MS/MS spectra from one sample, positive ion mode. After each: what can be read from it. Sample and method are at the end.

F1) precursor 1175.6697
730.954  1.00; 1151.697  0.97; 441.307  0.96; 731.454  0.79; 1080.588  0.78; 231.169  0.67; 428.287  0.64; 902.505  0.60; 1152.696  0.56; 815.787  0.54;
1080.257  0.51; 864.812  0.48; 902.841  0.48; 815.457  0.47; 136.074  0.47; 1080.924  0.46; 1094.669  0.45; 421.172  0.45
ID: No confident match or formula. tR 5.1 min.

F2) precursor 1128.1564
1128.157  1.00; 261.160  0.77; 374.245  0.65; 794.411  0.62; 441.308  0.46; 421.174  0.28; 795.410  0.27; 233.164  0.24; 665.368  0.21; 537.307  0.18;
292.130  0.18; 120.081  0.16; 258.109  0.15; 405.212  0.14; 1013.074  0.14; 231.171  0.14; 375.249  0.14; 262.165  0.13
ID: Small ions: 120.081 C8H10N+. Commonly read as 120.081 (phenylalanine immonium), though other structures fit. tR 5.3 min.

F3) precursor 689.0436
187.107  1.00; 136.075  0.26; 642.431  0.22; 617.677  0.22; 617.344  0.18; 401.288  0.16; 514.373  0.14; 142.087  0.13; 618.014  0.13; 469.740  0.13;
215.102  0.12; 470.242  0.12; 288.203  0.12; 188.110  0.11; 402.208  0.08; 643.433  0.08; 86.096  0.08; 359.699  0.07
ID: Small ions: 142.087 C7H12NO2+, 86.096 C5H12N+. tR 5.3 min.

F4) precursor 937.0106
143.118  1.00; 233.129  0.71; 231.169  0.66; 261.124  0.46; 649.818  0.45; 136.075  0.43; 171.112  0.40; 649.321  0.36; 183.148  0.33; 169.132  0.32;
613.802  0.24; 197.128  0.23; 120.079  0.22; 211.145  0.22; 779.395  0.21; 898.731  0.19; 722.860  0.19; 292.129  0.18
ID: Unassigned. tR 5.3 min.

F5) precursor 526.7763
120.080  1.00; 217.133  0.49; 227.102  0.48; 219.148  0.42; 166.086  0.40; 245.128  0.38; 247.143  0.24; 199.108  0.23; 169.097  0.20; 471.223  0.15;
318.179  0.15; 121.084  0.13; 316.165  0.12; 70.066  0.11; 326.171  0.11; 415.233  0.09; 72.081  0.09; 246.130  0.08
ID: Small ions: 120.080 C8H10N+, 72.081 C4H10N+. Commonly read as 120.080 (phenylalanine immonium), though other structures fit. tR 4.9 min.

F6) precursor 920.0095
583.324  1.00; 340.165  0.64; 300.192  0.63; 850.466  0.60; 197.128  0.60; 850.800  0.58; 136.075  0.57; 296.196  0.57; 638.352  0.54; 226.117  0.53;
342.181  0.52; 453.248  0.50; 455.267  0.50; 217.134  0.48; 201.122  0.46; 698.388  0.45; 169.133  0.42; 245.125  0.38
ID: Unknown. tR 5.0 min.

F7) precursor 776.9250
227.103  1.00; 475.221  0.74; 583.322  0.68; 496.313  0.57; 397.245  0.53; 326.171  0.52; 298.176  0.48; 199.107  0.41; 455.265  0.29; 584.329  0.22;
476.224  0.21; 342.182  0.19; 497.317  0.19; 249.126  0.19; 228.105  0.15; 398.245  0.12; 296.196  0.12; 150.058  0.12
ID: No annotation. tR 5.0 min.

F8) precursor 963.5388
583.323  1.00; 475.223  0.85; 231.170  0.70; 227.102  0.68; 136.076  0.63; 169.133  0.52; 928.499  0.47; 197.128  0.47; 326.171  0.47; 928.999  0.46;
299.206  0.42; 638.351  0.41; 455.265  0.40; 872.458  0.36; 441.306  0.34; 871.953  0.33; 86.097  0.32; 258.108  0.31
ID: Precursor loses H2O + NH3 to 928.499. Small ions: 136.076 C8H10NO+, 86.097 C5H12N+. Commonly read as 136.076 (tyrosine immonium), 86.097 (leucine or isoleucine immonium), though other structures fit. tR 5.2 min.

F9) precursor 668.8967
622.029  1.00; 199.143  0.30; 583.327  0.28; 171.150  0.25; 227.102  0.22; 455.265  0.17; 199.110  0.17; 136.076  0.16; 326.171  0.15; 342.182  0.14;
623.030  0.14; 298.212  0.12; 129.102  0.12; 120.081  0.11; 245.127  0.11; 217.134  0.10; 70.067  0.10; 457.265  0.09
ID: Small ions: 171.150 C9H19N2O+, 136.076 C8H10NO+, 120.081 C8H10N+. Commonly read as 136.076 (tyrosine immonium), though other structures fit. tR 5.0 min.

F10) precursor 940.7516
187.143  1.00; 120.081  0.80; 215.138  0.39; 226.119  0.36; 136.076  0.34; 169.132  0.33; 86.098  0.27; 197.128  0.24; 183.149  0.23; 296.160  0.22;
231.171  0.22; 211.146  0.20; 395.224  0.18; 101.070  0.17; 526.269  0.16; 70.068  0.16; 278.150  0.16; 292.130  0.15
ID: Small ions: 136.076 C8H10NO+, 120.081 C8H10N+, 101.070 C4H9N2O+. Commonly read as 136.076 (tyrosine immonium), 120.081 (phenylalanine immonium), though other structures fit. tR 5.4 min.

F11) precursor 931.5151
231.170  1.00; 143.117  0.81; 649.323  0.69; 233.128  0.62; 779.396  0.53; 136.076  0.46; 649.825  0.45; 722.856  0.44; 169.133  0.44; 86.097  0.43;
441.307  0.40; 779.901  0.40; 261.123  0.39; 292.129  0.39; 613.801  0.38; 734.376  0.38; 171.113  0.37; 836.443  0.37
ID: Small ions: 136.076 C8H10NO+, 86.097 C5H12N+. Commonly read as 136.076 (tyrosine immonium), 86.097 (leucine or isoleucine immonium), though other structures fit. tR 5.3 min.

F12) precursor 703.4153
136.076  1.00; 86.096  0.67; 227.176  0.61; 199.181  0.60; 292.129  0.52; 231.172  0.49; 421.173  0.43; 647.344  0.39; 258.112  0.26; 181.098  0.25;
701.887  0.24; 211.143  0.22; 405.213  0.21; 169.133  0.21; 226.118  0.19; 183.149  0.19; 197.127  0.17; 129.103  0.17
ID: Small ions: 136.076 C8H10NO+, 129.103 C6H13N2O+, 86.096 C5H12N+. Commonly read as 136.076 (tyrosine immonium), 86.096 (leucine or isoleucine immonium), though other structures fit. tR 5.1 min.

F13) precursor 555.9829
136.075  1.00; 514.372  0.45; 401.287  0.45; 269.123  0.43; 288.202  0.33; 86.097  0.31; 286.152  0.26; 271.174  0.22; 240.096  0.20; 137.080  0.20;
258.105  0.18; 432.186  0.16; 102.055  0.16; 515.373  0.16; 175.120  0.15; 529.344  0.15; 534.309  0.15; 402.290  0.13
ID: Small ions: 102.055 C4H8NO2+, 86.097 C5H12N+. Commonly read as 86.097 (leucine or isoleucine immonium), though other structures fit. tR 5.0 min.

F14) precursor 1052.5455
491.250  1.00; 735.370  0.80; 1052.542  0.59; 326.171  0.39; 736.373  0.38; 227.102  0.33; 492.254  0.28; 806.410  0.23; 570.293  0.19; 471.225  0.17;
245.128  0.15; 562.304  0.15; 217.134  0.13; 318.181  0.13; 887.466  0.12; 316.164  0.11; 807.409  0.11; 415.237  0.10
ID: [M+H]+ of C55H73N9O12; a weak lead is CC(NC(=O)C(NC(=O)C(N)Cc1ccccc1)C(C)C)C(=O)N1CCCC1C(=O)NC(Cc1ccccc1)C(=O)N1CCCC1C(=O)NC(CCC(=O)O)C(=O)NC(C(=O)NC(Cc1ccccc1)C(=O)O)C(C)C or something close to it. Likely class: Carboxylic acids and derivatives. tR 5.0 min.
Candidates for C55H73N9O12 [M+H]+, with the chance of each: 0.67 CC(NC(=O)C(NC(=O)C(N)Cc1ccccc1)C(C)C)C(=O)N1CCCC1C(=O)NC(Cc1ccccc1)C(=O)N1CCCC1C(=O)NC(CCC(=O)O)C(=O)NC(C(=O)NC(Cc1ccccc1)C(=O)O)C(C)C; 0.33 not listed
Peaks: 1052.542 precursor; 318.181 C17H24N3O3+; 245.128 C14H17N2O2+; 227.102 C10H15N2O4+; 217.134 C13H17N2O+

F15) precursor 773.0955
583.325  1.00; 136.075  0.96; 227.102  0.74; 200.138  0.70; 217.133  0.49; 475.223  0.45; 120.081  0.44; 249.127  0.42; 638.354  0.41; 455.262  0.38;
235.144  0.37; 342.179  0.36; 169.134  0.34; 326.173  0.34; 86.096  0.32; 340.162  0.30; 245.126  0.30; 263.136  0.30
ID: Small ions: 120.081 C8H10N+, 86.096 C5H12N+. Commonly read as 120.081 (phenylalanine immonium), 86.096 (leucine or isoleucine immonium), though other structures fit. tR 5.2 min.

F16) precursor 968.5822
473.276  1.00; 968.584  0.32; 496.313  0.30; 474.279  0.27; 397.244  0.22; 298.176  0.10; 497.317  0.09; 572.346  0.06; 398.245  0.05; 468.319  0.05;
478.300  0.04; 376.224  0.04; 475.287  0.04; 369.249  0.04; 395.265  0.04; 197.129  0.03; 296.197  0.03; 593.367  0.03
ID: [M+H]+ of C49H77N9O11; a weak lead is CC(C)CC(NC(=O)C(Cc1ccccc1)NC(=O)C1CCCN1C(=O)C1CCCN1C(=O)C(NC(=O)C(NC(=O)C(NC(=O)C1CCCN1C(=O)C(N)C(C)O)C(C)C)C(C)C)C(C)C)C(=O)O or something close to it. Likely class: Polypeptides. tR 4.9 min.
Candidates for C49H77N9O11 [M+H]+, with the chance of each: 0.38 CC(C)CC(NC(=O)C(Cc1ccccc1)NC(=O)C1CCCN1C(=O)C1CCCN1C(=O)C(NC(=O)C(NC(=O)C(NC(=O)C1CCCN1C(=O)C(N)C(C)O)C(C)C)C(C)C)C(C)C)C(=O)O; 0.62 not listed

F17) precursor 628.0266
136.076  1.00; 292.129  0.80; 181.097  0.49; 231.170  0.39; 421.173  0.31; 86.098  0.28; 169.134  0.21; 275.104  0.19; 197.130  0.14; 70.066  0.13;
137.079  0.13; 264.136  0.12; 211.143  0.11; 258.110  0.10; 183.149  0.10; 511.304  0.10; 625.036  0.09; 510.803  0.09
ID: Small ions: 169.134 C9H17N2O+, 136.076 C8H10NO+, 70.066 C4H8N+. Commonly read as 136.076 (tyrosine immonium), though other structures fit. tR 4.9 min.

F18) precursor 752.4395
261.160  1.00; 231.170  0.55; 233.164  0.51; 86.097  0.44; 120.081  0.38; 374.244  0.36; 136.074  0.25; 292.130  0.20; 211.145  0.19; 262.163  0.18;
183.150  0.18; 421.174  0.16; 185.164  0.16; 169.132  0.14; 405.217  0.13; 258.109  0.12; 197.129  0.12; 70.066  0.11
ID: Small ions: 120.081 C8H10N+, 86.097 C5H12N+. Commonly read as 120.081 (phenylalanine immonium), 86.097 (leucine or isoleucine immonium), though other structures fit. tR 5.3 min.

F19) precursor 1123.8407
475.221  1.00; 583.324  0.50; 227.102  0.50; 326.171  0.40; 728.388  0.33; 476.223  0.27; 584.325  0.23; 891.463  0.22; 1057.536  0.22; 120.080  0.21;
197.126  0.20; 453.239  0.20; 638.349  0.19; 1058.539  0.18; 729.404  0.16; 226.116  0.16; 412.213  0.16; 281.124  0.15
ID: Tentative composition C67H116N2O9P+. tR 5.4 min.
Peaks: 728.388 C40H59NO9P+; 638.349 C36H51N2O6P+•; 412.213 C24H30NO5+; 326.171 C13H29NO6P+; 227.102 C10H15N2O4+; 120.080 C8H10N+

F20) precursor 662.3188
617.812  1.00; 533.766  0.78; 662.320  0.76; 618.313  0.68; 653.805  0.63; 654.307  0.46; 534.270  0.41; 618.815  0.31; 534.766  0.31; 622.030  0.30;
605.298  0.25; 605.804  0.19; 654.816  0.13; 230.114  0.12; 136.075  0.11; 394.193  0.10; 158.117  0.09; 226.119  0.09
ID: Not annotated. tR 5.0 min.

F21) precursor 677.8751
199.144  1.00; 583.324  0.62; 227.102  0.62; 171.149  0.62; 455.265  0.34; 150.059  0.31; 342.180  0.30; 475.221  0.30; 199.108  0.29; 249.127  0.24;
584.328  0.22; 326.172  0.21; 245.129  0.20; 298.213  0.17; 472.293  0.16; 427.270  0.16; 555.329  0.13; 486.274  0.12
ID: No confident match or formula. tR 4.9 min.

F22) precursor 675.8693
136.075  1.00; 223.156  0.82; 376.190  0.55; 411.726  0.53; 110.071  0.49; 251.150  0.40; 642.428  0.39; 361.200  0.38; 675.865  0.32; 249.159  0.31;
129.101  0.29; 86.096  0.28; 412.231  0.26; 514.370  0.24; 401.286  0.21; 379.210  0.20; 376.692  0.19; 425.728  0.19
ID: Small ions: 86.096 C5H12N+. Commonly read as 86.096 (leucine or isoleucine immonium), though other structures fit. tR 5.0 min.

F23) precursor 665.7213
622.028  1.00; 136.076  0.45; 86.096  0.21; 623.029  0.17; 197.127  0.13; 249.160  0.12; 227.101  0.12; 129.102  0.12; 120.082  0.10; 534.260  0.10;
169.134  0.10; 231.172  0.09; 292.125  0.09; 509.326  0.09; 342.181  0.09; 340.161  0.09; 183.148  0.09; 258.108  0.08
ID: Small ions: 169.134 C9H17N2O+, 136.076 C8H10NO+, 86.096 C5H12N+. Commonly read as 136.076 (tyrosine immonium), 86.096 (leucine or isoleucine immonium), though other structures fit. tR 5.0 min.

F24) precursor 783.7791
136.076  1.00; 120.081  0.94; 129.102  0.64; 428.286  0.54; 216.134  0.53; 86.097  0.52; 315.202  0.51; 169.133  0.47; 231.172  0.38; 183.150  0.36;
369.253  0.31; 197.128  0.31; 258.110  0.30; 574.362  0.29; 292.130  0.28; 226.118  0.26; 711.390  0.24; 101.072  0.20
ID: Small ions: 129.102 C6H13N2O+, 120.081 C8H10N+, 101.072 C4H9N2O+, 86.097 C5H12N+. Commonly read as 120.081 (phenylalanine immonium), 86.097 (leucine or isoleucine immonium), though other structures fit. tR 5.1 min.

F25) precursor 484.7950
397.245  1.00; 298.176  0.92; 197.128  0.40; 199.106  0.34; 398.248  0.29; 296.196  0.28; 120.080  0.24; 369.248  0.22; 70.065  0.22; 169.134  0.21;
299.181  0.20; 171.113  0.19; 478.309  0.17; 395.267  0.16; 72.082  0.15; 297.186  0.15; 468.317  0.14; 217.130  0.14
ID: Small ions: 169.134 C9H17N2O+, 120.080 C8H10N+, 70.065 C4H8N+. Commonly read as 120.080 (phenylalanine immonium), 70.065 (proline immonium), though other structures fit. tR 4.9 min.

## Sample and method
Source given for the study: food fermentation metagenome
Acquired on: maXis
Preparation in this study: Standard ethanol extraction; C18 reversed-phase UHPLC on a Bruker maXis Impact, positive polarity LC-MS/MS.
This injection: food category: Cheese_cow_hard; method: C18 RP-UHPLC, positive, maXis Impact; extract: ethanol; material: cheddar cheese
Data set: GFOP - Food - Plate7 cheese
Tags: Global FoodOmics Food cheese untargeted
Repository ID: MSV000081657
